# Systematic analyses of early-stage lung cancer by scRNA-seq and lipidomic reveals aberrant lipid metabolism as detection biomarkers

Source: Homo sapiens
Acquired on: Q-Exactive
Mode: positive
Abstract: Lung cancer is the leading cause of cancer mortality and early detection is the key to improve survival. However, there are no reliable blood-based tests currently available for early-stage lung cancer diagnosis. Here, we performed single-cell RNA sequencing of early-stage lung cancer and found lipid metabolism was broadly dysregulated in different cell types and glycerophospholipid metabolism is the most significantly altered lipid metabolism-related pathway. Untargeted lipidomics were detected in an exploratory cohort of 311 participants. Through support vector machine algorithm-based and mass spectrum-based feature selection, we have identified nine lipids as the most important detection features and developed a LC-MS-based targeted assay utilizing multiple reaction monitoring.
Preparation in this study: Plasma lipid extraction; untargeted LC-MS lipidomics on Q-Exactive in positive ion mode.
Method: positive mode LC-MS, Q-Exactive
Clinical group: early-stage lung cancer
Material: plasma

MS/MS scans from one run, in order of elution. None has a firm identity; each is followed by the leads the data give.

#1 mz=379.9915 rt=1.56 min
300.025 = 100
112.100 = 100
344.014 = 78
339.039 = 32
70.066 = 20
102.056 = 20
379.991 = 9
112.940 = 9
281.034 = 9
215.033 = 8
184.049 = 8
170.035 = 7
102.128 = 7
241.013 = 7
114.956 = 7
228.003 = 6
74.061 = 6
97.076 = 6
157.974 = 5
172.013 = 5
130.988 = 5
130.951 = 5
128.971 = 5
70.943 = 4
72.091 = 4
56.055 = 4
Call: Losses from the precursor: HCl to 344.014, HPO3 to 300.025. Fragments with one fitting formula: 102.128 C6H16N+, 102.056 C4H8NO2+, 74.061 C3H8NO+, 70.066 C4H8N+. Possible markers: 70.066 (proline immonium). Formula: undetermined. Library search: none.

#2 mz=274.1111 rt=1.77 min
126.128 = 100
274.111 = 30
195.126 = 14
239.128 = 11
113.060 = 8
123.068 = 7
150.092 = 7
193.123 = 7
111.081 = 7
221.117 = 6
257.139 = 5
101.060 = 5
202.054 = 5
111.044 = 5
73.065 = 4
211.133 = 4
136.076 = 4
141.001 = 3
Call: Fragments with one fitting formula: 126.128 C8H16N+. Tentative formulas, best first: C12H20NO4S+ (85% of fragment height). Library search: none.

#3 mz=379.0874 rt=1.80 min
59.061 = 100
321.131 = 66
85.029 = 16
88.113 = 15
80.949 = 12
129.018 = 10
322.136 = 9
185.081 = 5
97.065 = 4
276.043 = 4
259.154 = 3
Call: Fragments with one fitting formula: 88.113 C5H14N+, 85.029 C4H5O2+, 59.061 C2H7N2+. Formula: undetermined. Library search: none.

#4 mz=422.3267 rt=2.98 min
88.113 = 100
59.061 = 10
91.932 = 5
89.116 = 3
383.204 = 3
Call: Composition C25H44NO4+; not identified further. This scan alone may not settle the call. Confidence 0.96.

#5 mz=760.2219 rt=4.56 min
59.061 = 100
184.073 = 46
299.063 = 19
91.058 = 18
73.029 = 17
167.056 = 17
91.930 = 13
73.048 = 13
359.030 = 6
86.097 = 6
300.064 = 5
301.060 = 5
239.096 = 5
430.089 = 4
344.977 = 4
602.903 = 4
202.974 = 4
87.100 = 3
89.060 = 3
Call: Fragments with one fitting formula: 86.097 C5H12N+, 73.029 C3H5O2+, 59.061 C2H7N2+. Formula: undetermined. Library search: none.

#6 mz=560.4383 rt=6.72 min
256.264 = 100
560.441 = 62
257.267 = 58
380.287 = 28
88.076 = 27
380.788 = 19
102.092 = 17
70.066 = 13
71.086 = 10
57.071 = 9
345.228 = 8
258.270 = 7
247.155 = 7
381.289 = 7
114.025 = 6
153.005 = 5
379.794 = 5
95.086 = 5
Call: Fragments with one fitting formula: 88.076 C4H10NO+, 71.086 C5H11+, 70.066 C4H8N+, 57.071 C4H9+. Formula: undetermined. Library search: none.

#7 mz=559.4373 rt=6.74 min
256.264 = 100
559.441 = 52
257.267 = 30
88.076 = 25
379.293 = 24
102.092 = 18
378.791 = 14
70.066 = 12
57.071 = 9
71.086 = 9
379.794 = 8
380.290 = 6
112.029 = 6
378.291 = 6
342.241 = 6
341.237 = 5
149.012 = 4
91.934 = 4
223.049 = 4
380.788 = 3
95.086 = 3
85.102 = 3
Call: Fragments with one fitting formula: 88.076 C4H10NO+, 71.086 C5H11+, 70.066 C4H8N+, 57.071 C4H9+. Formula: undetermined. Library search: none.

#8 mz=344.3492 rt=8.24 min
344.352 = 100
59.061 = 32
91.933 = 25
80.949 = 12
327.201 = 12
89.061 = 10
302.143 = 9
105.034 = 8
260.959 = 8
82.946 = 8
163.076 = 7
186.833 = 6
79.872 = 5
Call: Fragments with one fitting formula: 89.061 C4H9O2+, 59.061 C2H7N2+. Possible markers: 89.061 (polyethylene glycol unit). Formula: undetermined. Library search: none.

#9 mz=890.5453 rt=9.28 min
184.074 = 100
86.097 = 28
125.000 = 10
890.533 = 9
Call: Best ion formula, uncertain: C47H82NNaO11P+. Another ion of the same compound would help confirm this. Confidence 0.52.

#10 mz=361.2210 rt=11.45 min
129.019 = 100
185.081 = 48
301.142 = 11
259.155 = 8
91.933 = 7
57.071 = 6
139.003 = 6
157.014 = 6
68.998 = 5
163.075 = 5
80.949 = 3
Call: Assigned ions: 185.081 C9H13O4+, 129.019 C5H5O4+. Likely Tributyl citrate, CCCCOC(=O)CC(O)(CC(=O)OCCCC)C(=O)OCCCC or a close isomer (C18H32O7, [M+H]+). Confidence 0.89.
Ranked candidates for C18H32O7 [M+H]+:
- Tributyl citrate, CCCCOC(=O)CC(O)(CC(=O)OCCCC)C(=O)OCCCC 44%
- tris(2-methylpropyl) 2-hydroxypropane-1,2,3-tricarboxylate, CC(C)COC(=O)CC(O)(CC(=O)OCC(C)C)C(=O)OCC(C)C 5%
- other 51%

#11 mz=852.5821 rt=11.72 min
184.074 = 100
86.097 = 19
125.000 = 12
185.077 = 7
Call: Best ion formula, uncertain: C47H83NO10P+. This scan alone may not settle the call. Confidence 0.54.

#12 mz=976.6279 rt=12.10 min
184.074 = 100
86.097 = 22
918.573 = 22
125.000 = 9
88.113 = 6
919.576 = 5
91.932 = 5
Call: Fragments with one fitting formula: 88.113 C5H14N+, 86.097 C5H12N+. Formula: undetermined. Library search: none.

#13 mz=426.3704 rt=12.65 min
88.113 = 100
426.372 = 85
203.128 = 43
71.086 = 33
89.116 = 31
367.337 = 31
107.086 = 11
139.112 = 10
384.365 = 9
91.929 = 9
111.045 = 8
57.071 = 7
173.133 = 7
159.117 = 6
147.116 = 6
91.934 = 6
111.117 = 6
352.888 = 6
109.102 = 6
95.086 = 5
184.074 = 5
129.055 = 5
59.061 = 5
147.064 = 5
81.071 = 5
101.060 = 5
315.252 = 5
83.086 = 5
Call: Best ion formula, uncertain: C29H48NO+. This scan alone may not settle the call. Confidence 0.73.

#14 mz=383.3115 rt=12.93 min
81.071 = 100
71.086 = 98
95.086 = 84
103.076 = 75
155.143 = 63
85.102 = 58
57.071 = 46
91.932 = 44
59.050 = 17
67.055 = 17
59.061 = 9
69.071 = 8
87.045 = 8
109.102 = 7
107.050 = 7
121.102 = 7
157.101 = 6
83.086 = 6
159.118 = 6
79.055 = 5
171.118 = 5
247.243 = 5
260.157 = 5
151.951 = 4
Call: Main product ions: 103.076 C5H11O2+, 95.086 C7H11+, 81.071 C6H9+, 71.086 C5H11+. Best ion formula, uncertain: C23H43O4+.

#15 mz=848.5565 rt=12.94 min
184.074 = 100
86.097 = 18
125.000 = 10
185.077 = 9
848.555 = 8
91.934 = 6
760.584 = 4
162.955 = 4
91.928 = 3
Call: Likely the lipid PC 38:4 (C46H84NO8P, [M+K]+). Another ion of the same compound would help confirm this. Confidence 0.79.

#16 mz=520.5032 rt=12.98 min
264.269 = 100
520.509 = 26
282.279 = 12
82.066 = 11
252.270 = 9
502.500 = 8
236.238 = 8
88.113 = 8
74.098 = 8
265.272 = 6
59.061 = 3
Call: Fragments: 282.279 C18H36NO+, 264.269 C18H34N+, 82.066 C5H8N+. Likely the lipid Cer 34:1;O2 (C34H67NO3, [M+H-H2O]+). Confidence 0.76.

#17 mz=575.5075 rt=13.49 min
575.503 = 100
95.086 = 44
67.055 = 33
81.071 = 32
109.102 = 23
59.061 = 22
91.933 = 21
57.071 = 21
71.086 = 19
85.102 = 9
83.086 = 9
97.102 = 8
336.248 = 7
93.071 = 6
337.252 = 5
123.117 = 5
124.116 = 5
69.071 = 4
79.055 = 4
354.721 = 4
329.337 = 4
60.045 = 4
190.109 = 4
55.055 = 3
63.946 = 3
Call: Fragment formulas: 109.102 C8H13+, 95.086 C7H11+, 81.071 C6H9+, 67.055 C5H7+. Likely formula C37H68O5 ([M+H-H2O]+, ion C37H67O4+). Confidence 0.88.

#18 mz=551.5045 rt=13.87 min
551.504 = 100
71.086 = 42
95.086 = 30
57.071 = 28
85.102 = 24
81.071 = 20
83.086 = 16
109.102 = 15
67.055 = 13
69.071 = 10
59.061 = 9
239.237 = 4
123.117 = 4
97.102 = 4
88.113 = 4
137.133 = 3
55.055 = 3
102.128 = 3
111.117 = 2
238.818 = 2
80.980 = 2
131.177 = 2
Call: Fragment formulas: 95.086 C7H11+, 71.086 C5H11+. Best ion formula, uncertain: C35H67O4+.

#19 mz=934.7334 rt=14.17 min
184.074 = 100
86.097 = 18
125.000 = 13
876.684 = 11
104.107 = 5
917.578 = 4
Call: Fragments with one fitting formula: 104.107 C5H14NO+, 86.097 C5H12N+. Formula: undetermined. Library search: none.
